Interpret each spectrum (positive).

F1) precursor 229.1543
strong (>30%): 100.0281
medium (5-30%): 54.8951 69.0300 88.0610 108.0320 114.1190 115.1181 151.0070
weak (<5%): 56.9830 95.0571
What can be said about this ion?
Tentative composition C11H21N2O3+. A better scan would help confirm this. It comes off at 1406 s.

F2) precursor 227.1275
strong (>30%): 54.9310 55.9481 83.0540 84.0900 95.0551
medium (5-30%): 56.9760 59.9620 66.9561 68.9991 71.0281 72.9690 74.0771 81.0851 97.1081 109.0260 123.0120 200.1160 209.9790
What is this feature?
Tentative composition C12H19O4+. A better scan would help confirm this. Some main peaks are unassigned, so the spectrum may be mixed. It comes off at 1407 s.

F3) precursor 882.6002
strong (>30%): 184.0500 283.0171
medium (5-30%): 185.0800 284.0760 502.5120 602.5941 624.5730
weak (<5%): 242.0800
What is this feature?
Tentative composition C52H85NO8P+. It comes off at 1407 s.

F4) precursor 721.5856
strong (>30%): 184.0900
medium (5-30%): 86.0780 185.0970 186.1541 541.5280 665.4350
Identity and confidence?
Tentative composition C39H82N2O7P+. A better scan would help confirm this. It comes off at 1397 s.

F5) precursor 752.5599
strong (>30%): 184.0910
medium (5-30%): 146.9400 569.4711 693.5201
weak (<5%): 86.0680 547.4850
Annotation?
Tentative composition C43H79NO7P+. A better scan would help confirm this. Some main peaks are unassigned, so the spectrum may be mixed. It comes off at 1403 s.

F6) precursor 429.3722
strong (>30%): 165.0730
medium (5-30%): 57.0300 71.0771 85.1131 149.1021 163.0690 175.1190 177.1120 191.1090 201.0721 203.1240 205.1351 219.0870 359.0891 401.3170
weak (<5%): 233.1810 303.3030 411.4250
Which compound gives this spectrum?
The ion is C29H49O2+. A better scan would help confirm this. Some main peaks are unassigned, so the spectrum may be mixed. It comes off at 1399 s.

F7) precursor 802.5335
strong (>30%): 619.5330
medium (5-30%): 86.0720 146.9480 [C3O5P+] 184.1561 597.5280 743.5051
weak (<5%): 185.0791 313.2920 487.1841
Identity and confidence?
Likely formula C44H78NO8P ([M+Na]+, ion C44H78NNaO8P+). A better scan would help confirm this. (p = 0.84). It comes off at 1398 s.

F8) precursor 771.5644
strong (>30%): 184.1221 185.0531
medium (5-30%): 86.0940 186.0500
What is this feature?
Tentative composition C42H80N2O8P+. It comes off at 1404 s.

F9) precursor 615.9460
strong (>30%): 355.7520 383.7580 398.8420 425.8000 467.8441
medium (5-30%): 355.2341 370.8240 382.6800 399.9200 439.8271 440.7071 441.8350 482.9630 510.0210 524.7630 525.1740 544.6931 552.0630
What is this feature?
Reads as inorganic or metal-containing ion. (p = 0.65). It comes off at 1397 s.

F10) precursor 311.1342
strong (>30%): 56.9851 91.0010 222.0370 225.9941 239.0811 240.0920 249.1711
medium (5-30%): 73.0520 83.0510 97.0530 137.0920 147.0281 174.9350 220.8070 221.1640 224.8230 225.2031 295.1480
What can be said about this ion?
Reads as siloxane background ion. A better scan would help confirm this. (p = 0.93). It comes off at 1402 s.

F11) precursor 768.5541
strong (>30%): 184.0130
medium (5-30%): 185.0670 [C8H11NO4+•] 586.5400 [C35H72NO5+] 645.5930
weak (<5%): 146.9300
Which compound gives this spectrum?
Likely formula C43H78NO8P ([M+H]+, ion C43H79NO8P+). (p = 0.75). It comes off at 1400 s.

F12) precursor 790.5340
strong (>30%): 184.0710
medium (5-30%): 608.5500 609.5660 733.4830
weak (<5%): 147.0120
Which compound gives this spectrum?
Tentative composition C43H78NNaO8P+. A better scan would help confirm this. (p = 0.87). It comes off at 1404 s.

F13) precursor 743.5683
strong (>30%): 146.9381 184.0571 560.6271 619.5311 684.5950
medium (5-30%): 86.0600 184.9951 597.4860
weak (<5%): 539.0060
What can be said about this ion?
Tentative composition C39H81N2NaO7P+. Another ion of the same compound would help confirm this. It comes off at 1397 s.

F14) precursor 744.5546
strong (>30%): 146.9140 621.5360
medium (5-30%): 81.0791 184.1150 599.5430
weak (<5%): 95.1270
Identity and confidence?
Tentative composition C41H79NO8P+. A better scan would help confirm this. It comes off at 1397 s.

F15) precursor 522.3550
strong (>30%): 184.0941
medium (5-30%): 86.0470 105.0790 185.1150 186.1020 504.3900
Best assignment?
The ion is C26H53NO7P+. A better scan would help confirm this. It comes off at 1399 s.

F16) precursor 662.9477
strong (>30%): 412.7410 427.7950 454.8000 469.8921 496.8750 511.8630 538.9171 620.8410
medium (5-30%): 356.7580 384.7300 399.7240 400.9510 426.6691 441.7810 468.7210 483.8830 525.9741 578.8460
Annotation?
Reads as inorganic or metal-containing ion. (p = 0.65). It comes off at 1406 s.

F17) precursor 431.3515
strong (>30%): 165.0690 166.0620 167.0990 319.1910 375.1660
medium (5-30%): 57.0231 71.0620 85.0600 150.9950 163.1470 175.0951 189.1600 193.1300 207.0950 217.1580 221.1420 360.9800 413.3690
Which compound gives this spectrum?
Tentative composition C28H47O3+. A better scan would help confirm this. Some main peaks are unassigned, so the spectrum may be mixed. It comes off at 1398 s.

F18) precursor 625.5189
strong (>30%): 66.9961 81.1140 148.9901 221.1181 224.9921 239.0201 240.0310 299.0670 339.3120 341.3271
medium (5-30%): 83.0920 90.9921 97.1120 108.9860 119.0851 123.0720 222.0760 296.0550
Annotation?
The ion is C41H69O4+. A better scan would help confirm this. Some main peaks are unassigned, so the spectrum may be mixed. It comes off at 1403 s.

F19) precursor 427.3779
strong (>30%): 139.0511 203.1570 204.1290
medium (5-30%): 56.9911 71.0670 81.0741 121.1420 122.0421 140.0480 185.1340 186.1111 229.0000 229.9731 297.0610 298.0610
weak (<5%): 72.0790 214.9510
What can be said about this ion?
The ion is C26H51O4+. A better scan would help confirm this. Some main peaks are unassigned, so the spectrum may be mixed. It comes off at 1403 s.

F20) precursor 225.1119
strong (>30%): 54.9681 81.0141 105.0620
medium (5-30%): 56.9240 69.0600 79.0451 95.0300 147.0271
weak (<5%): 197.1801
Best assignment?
The ion is C12H17O4+. A better scan would help confirm this. Some main peaks are unassigned, so the spectrum may be mixed. It comes off at 1400 s.

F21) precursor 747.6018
strong (>30%): 184.0590 [C8H10NO4+] 184.9790 566.5701
medium (5-30%): 86.0571 147.0200 [C5H8O3P+] 185.9021 690.6011
Best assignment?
Tentatively the lipid PE O-36:2 (C41H80NO7P, [M+NH4]+). (p = 0.57). It comes off at 1399 s.

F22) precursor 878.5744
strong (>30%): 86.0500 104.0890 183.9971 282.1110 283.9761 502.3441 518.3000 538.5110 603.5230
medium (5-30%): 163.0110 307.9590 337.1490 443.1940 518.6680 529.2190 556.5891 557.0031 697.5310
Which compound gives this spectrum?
Tentative composition C45H85NO13P+. It comes off at 1399 s.

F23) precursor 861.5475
strong (>30%): 601.5710 [C44H73+]
medium (5-30%): 81.0520 95.0230 109.1210 184.0600 185.0320 265.3250 339.3951
Annotation?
Probably PI 36:3, C45H81O13P, as [M+H]+. A better scan would help confirm this. (p = 0.75). It comes off at 1397 s.

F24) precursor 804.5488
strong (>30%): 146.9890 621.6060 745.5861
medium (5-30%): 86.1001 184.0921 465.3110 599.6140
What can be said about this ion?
The ion is C44H80NNaO8P+. A better scan would help confirm this. It comes off at 1398 s.

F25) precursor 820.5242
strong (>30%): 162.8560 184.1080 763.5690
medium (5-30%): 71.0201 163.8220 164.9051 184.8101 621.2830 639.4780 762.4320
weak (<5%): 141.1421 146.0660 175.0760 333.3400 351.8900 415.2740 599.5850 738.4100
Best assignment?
Tentative composition C44H80KNO8P+. Another ion of the same compound would help confirm this. Some main peaks are unassigned, so the spectrum may be mixed. It comes off at 1400 s.

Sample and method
Sample origin: Homo sapiens
Acquired on: Orbitrap Eclipse
Material: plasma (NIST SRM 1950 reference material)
Method: MS/MS in quadrupole linear ion trap
Title: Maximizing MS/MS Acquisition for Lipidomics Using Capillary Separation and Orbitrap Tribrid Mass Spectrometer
